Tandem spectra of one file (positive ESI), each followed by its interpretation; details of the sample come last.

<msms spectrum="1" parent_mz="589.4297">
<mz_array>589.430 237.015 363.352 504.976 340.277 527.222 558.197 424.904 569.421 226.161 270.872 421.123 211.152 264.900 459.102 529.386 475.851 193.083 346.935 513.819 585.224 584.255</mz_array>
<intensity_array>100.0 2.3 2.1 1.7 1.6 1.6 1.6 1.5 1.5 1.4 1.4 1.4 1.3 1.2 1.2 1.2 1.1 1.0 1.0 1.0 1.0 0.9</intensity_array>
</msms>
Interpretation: The ion is C30H62NaO9+. This ion alone may not settle the call. Retention time: 9.6 min.

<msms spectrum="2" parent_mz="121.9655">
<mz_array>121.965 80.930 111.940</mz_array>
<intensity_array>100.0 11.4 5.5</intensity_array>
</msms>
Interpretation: Likely inorganic or metal-containing ion. Confidence 0.80. Retention time: 9.6 min.

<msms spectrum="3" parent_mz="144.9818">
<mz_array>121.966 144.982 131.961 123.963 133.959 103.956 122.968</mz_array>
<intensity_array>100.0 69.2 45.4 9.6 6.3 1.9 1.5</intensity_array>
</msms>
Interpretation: Likely inorganic or metal-containing ion. Confidence 0.80. Retention time: 9.6 min.

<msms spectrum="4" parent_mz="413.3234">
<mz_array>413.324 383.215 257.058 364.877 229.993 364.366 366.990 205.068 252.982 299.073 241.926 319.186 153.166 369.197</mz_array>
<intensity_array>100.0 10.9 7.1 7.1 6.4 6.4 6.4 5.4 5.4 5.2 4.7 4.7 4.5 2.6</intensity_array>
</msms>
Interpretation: The ion is C22H46NaO5+. This ion alone may not settle the call. Retention time: 9.7 min.

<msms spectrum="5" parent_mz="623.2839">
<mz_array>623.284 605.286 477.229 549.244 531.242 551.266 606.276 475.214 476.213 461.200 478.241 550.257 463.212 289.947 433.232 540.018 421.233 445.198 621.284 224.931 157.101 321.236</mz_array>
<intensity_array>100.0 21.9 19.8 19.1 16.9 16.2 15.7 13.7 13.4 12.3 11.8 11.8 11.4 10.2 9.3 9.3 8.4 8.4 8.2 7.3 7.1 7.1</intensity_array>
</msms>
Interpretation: Best ion formula, uncertain: C36H39N4O6+. A better scan would help confirm this. Confidence 0.74. Retention time: 9.8 min.
Peaks: m/z 157.101 C12H13+; m/z 461.200 C34H25N2+ (C2H14N2O6 lost); m/z 531.242 C33H31N4O3+ (C3H8O3 lost); m/z 549.244 C33H33N4O4+ (C3H6O2 lost); m/z 550.257 C35H36NO5+ (CH3N3O lost); m/z 551.266 C33H35N4O4+ (C3H4O2 lost); m/z 623.284 precursor

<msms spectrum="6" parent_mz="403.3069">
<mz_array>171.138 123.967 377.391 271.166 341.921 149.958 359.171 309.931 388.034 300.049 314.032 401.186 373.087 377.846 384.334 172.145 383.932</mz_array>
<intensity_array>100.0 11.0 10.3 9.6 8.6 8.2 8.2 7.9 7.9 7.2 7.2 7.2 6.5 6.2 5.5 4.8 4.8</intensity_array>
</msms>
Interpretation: [M+H]+ of C22H42O6; a weak lead is Triethylene glycol bis(2-ethylhexanoate), CCCCC(CC)C(=O)OCCOCCOCCOC(=O)C(CC)CCCC or something close to it. Confidence 0.51. Retention time: 9.9 min.
Structure candidates for C22H42O6 [M+H]+, most likely first: Triethylene glycol bis(2-ethylhexanoate), CCCCC(CC)C(=O)OCCOCCOCCOC(=O)C(CC)CCCC, p=16%; something else, p=84%
Peaks: m/z 171.138 C10H19O2+

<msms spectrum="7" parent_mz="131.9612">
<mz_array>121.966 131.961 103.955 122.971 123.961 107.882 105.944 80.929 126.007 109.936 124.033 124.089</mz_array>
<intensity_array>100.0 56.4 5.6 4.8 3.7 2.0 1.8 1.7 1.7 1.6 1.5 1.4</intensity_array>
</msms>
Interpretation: Likely inorganic or metal-containing ion. Confidence 0.80. Retention time: 9.9 min.

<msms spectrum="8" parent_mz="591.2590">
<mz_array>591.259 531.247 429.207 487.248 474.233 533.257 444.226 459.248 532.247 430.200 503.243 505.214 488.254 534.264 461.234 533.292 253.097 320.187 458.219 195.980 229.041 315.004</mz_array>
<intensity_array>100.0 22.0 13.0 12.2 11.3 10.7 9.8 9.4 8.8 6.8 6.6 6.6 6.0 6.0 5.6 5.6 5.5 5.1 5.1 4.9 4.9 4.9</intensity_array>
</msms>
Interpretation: Best ion formula, uncertain: C32H40NaO9+. A better scan would help confirm this. Confidence 0.72. Retention time: 10.0 min.
Peaks: m/z 461.234 C29H33O5+ (C3H7NaO4 lost); m/z 503.243 C31H35O6+ (CH5NaO3 lost); m/z 505.214 C28H34NaO7+ (C4H6O2 lost); m/z 591.259 precursor

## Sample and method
Organism or sample type: Citrus sinensis
Acquired on: maXis 4G
This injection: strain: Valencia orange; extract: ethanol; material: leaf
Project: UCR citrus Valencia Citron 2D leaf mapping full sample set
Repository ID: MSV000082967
